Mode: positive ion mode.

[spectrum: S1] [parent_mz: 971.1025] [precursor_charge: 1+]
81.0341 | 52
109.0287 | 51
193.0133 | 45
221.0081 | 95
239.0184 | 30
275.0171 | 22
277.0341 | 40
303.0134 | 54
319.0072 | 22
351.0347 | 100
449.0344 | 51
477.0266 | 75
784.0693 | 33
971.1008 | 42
[M+H]+ of C41H30O28; a weak lead is O=C(O)CC1(O)C(=O)OC2C3COC(=O)c4cc(O)c(O)c(O)c4-c4c(cc(O)c(O)c4O)C(=O)OC2C(OC(=O)c2cc(O)c(O)c4c2C1C(O)C(=O)O4)C(OC(=O)c1cc(O)c(O)c(O)c1)O3 or something close to it. Likely class: Tannins. tR 4.4 min.
Peak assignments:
  971.1008 precursor
  449.0344 C19H13O13+
  351.0347 C15H11O10+
  277.0341 C13H9O7+
  239.0184 C10H7O7+
  193.0133 C9H5O5+
  109.0287 C6H5O2+
  81.0341 C5H5O+

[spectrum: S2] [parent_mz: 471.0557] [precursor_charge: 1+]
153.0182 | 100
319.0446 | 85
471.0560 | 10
Likely formula C22H14O12 ([M+H]+, ion C22H15O12+). tR 4.6 min.
Possible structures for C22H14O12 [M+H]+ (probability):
  O=C(Oc1c(-c2cc(O)c(O)c(O)c2)oc2cc(O)cc(O)c2c1=O)c1cc(O)c(O)c(O)c1: 0.35
  none of these: 0.65
Peak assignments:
  471.0560 precursor
  319.0446 C15H11O8+ (C7H4O4 lost)
  153.0182 C7H5O4+

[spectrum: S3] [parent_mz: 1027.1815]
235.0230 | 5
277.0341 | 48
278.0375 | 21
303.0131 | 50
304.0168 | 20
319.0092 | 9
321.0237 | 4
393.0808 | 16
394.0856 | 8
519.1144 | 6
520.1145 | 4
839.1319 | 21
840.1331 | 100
Ion formula probably C45H40NO27+. Likely class: Tannins. What was isolated is the M+1 isotope of that ion. tR 5.3 min.

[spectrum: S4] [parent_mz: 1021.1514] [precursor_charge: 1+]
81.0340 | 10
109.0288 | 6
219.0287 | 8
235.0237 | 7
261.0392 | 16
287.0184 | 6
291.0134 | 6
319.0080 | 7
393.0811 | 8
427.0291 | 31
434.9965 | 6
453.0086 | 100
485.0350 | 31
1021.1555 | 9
Fragments with one fitting formula: 109.0288 C6H5O2+, 81.0340 C5H5O+. tR 5.3 min.

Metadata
Sample origin: Boswellia sacra
Mass spectrometer: Orbitrap Fusion
Setting: botanical garden, adult live plants
Material: leaf
Study: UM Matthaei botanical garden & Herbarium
